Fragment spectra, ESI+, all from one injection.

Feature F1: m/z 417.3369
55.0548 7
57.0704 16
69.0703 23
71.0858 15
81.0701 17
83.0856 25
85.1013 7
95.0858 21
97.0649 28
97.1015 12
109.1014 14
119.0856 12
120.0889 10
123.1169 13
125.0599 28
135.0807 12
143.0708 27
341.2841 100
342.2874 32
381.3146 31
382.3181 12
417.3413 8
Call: Likely formula C27H44O3 ([M+H]+, ion C27H45O3+). Estimated probability 0.75. It comes off at 314 s.
Assigned peaks: 55.0548 C4H7+; 57.0704 C4H9+; 69.0703 C5H9+; 71.0858 C5H11+; 81.0701 C6H9+; 83.0856 C6H11+; 85.1013 C6H13+; 95.0858 C7H11+; 97.0649 C6H9O+; 97.1015 C7H13+; 109.1014 C8H13+; 119.0856 C9H11+; 123.1169 C9H15+; 125.0599 C7H9O2+; 135.0807 C9H11O+; 143.0708 C7H11O3+; 341.2841 C24H37O+; 381.3146 C27H41O+; 417.3413 C27H45O3+ precursor
Structure candidates for C27H44O3 [M+H]+, most likely first: Calcitriol, C=C1C(=CC=C2CCCC3(C)C2CCC3C(C)CCCC(C)(C)O)CC(O)CC1O, p=0.11; Paricalcitol, CC(C=CC(C)C(C)(C)O)C1CCC2C(=CC=C3CC(O)CC(O)C3)CCCC21C, p=0.05; C=C1CCC(O)C(O)C1=CC=C1CCCC2(C)C1CCC2C(C)CCCC(C)(C)O, p=0.04; Secalciferol, C=C1CCC(O)CC1=CC=C1CCCC2(C)C1CCC2C(C)CCC(O)C(C)(C)O, p=0.03; something else, p=0.77

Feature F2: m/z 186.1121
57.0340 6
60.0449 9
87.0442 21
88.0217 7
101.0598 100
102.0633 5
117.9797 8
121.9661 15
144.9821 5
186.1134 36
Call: Best ion formula, uncertain: C9H16NO3+. Estimated probability 0.63. It comes off at 455 s.
Assigned peaks: 57.0340 C3H5O+; 60.0449 C2H6NO+; 87.0442 C4H7O2+; 101.0598 C5H9O2+; 186.1134 C9H16NO3+ precursor

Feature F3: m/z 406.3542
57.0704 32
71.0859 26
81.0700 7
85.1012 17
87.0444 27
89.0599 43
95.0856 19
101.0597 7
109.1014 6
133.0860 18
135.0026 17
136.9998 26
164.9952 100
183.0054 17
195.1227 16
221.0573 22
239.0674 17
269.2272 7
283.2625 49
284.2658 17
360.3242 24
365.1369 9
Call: Best ion formula, uncertain: C22H48NO5+. This scan alone may not settle the call. It comes off at 315 s.

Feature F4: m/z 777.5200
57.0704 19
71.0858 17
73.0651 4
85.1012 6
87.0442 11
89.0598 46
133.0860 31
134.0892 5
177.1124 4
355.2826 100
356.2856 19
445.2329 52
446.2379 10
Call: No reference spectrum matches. No formula scored well. By mass alone: 89.0598 C4H9O2+, 87.0442 C4H7O2+, 85.1012 C6H13+, 71.0858 C5H11+, 57.0704 C4H9+. Often a marker: 89.0598 (polyethylene glycol unit); isomers are possible. It comes off at 280 s.

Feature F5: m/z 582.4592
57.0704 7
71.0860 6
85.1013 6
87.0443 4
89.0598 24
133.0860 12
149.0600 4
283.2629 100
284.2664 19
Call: Likely CCCCCCCCCCCCCCCC(=O)OCCOCCOCCOCCOCCOCCOCCO or a close isomer (C30H60O9, [M+NH4]+). Estimated probability 0.71. It comes off at 312 s.
Assigned peaks: 57.0704 C4H9+; 71.0860 C5H11+; 85.1013 C6H13+; 87.0443 C4H7O2+; 89.0598 C4H9O2+; 133.0860 C6H13O3+; 149.0600 C9H9O2+; 283.2629 C18H35O2+
Structure candidates for C30H60O9 [M+NH4]+, most likely first: CCCCCCCCCCCCCCCC(=O)OCCOCCOCCOCCOCCOCCOCCO, p=0.71; something else, p=0.29

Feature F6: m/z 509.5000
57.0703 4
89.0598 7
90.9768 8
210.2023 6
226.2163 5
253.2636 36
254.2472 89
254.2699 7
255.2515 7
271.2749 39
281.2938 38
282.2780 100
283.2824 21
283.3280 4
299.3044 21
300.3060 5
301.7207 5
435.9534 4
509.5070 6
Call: Likely N-[2-(tetradecanoylamino)ethyl]hexadecanamide, CCCCCCCCCCCCCCCC(=O)NCCNC(=O)CCCCCCCCCCCCC or a close isomer (C32H64N2O2, [M+H]+). Estimated probability 0.77. It comes off at 399 s.
Assigned peaks: 57.0703 C4H9+; 226.2163 C14H28NO+; 253.2636 C16H33N2+; 254.2472 C16H32NO+; 271.2749 C16H35N2O+; 281.2938 C18H37N2+; 282.2780 C18H36NO+; 299.3044 C18H39N2O+; 509.5070 C32H65N2O2+ precursor
Structure candidates for C32H64N2O2 [M+H]+, most likely first: N-[2-(tetradecanoylamino)ethyl]hexadecanamide, CCCCCCCCCCCCCCCC(=O)NCCNC(=O)CCCCCCCCCCCCC, p=0.77; something else, p=0.23

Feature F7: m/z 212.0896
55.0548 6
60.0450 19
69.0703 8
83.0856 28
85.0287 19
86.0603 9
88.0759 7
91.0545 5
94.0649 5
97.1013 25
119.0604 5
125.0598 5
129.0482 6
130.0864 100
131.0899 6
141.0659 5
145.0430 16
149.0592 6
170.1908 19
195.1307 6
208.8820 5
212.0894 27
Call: Likely formula C8H15NO4 ([M+Na]+, ion C8H15NNaO4+). Another ion of the same compound would help confirm this. Estimated probability 0.78. It comes off at 458 s.
Assigned peaks: 55.0548 C4H7+; 60.0450 C2H6NO+; 69.0703 C5H9+; 83.0856 C6H11+; 85.0287 C4H5O2+; 86.0603 C4H8NO+; 88.0759 C4H10NO+; 91.0545 C7H7+; 94.0649 C6H8N+; 97.1013 C7H13+; 125.0598 C7H9O2+; 130.0864 C6H12NO2+; 212.0894 C8H15NNaO4+ precursor

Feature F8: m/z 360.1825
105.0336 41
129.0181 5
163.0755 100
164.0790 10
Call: [M+NH4]+ of C20H22O5; best candidate, uncertain: Di(propylene glycol) dibenzoate, CC(COCC(C)OC(=O)c1ccccc1)OC(=O)c1ccccc1. Class: Benzene and substituted derivatives. Estimated probability 0.63. It comes off at 319 s.
Assigned peaks: 105.0336 C7H5O+; 129.0181 C5H5O4+; 163.0755 C10H11O2+
Structure candidates for C20H22O5 [M+NH4]+, most likely first: Di(propylene glycol) dibenzoate, CC(COCC(C)OC(=O)c1ccccc1)OC(=O)c1ccccc1, p=0.63; 2-(2-benzoyloxypropoxy)propyl benzoate, CC(COC(=O)c1ccccc1)OCC(C)OC(=O)c1ccccc1, p=0.14; 2-(1-benzoyloxypropan-2-yloxy)propyl benzoate, CC(COC(=O)c1ccccc1)OC(C)COC(=O)c1ccccc1, p=0.06; 3-(3-benzoyloxypropoxy)propyl benzoate, O=C(OCCCOCCCOC(=O)c1ccccc1)c1ccccc1, p=0.04; something else, p=0.13

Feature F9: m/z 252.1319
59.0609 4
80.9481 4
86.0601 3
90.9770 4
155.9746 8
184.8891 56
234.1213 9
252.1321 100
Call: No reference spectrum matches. No formula scored well. Precursor loses H2O to 234.1213. By mass alone: 86.0601 C4H8NO+, 59.0609 C2H7N2+. It comes off at 464 s.

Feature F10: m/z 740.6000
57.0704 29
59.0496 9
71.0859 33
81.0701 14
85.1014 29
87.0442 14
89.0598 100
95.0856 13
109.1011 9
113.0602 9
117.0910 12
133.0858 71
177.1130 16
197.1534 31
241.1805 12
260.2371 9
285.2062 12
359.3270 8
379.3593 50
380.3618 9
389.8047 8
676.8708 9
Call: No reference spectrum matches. No formula scored well. By mass alone: 113.0602 C6H9O2+, 109.1011 C8H13+, 95.0856 C7H11+, 89.0598 C4H9O2+, 87.0442 C4H7O2+, 85.1014 C6H13+, 81.0701 C6H9+, 71.0859 C5H11+, 59.0496 C3H7O+, 57.0704 C4H9+. Often a marker: 89.0598 (polyethylene glycol unit); isomers are possible. It comes off at 327 s.

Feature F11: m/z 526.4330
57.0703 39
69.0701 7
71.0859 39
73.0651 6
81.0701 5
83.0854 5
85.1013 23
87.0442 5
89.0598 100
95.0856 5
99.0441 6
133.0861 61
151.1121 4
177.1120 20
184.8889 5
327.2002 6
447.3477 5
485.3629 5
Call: Tentatively CCCCCCCCCCCCCOCCOCCOCCOCCOCCOCCOCCO or a related isomer (C27H56O8, [M+NH4]+). Class: Organooxygen compounds. Estimated probability 0.68. It comes off at 322 s.
Assigned peaks: 57.0703 C4H9+; 69.0701 C5H9+; 71.0859 C5H11+; 73.0651 C4H9O+; 81.0701 C6H9+; 83.0854 C6H11+; 85.1013 C6H13+; 87.0442 C4H7O2+; 95.0856 C7H11+; 99.0441 C5H7O2+; 151.1121 C10H15O+; 327.2002 C14H31O8+
Structure candidates for C27H56O8 [M+NH4]+, most likely first: CCCCCCCCCCCCCOCCOCCOCCOCCOCCOCCOCCO, p=0.68; CC(C)CCCCCCCCCCOCCOCCOCCOCCOCCOCCOCCO, p=0.04; something else, p=0.28

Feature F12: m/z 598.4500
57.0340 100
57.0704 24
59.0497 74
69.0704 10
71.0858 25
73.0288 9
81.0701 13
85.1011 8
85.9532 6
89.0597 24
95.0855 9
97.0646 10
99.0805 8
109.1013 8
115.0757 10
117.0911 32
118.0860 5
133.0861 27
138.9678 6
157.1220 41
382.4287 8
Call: Likely formula C30H60O10 ([M+NH4]+, ion C30H64NO10+). Estimated probability 0.79. It comes off at 334 s.
Assigned peaks: 57.0340 C3H5O+; 57.0704 C4H9+; 59.0497 C3H7O+; 69.0704 C5H9+; 71.0858 C5H11+; 73.0288 C3H5O2+; 81.0701 C6H9+; 85.1011 C6H13+; 89.0597 C4H9O2+; 95.0855 C7H11+; 97.0646 C6H9O+; 99.0805 C6H11O+; 109.1013 C8H13+; 115.0757 C6H11O2+; 117.0911 C6H13O2+; 133.0861 C6H13O3+; 157.1220 C9H17O2+
Structure candidates for C30H60O10 [M+NH4]+, most likely first: C=CCOCC(C)OCC(C)OCC(C)OCC(C)OCC(C)OCC(C)OCC(C)OCC(C)OCC(C)O (in silico), p=0.07; C=CCOC(C)COC(C)COC(C)COC(C)COC(C)COC(C)COC(C)COC(C)COC(C)CO (in silico), p=0.04; something else, p=0.89

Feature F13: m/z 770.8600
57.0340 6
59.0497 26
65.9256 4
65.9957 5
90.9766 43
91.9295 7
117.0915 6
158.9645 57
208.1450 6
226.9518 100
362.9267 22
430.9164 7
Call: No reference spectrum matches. No formula scored well. By mass alone: 117.0915 C6H13O2+, 59.0497 C3H7O+, 57.0340 C3H5O+. It comes off at 416 s.

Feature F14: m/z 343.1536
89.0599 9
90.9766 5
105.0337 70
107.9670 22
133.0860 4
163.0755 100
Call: [M+H]+ of C20H22O5; best candidate, uncertain: Di(propylene glycol) dibenzoate, CC(COCC(C)OC(=O)c1ccccc1)OC(=O)c1ccccc1. Estimated probability 0.59. It comes off at 419 s.
Assigned peaks: 105.0337 C7H5O+; 163.0755 C10H11O2+
Structure candidates for C20H22O5 [M+H]+, most likely first: Di(propylene glycol) dibenzoate, CC(COCC(C)OC(=O)c1ccccc1)OC(=O)c1ccccc1, p=0.59; 2-(2-benzoyloxypropoxy)propyl benzoate, CC(COC(=O)c1ccccc1)OCC(C)OC(=O)c1ccccc1, p=0.11; 3-(3-benzoyloxypropoxy)propyl benzoate, O=C(OCCCOCCCOC(=O)c1ccccc1)c1ccccc1, p=0.10; 2-(1-benzoyloxypropan-2-yloxy)propyl benzoate, CC(COC(=O)c1ccccc1)OC(C)COC(=O)c1ccccc1, p=0.09; something else, p=0.11

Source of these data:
Species: Homo sapiens
Acquired on: Q Exactive
Extract: ethanol-water (9:1)
Method: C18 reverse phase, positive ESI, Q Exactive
Material: oral cavity swab
Time: day 5
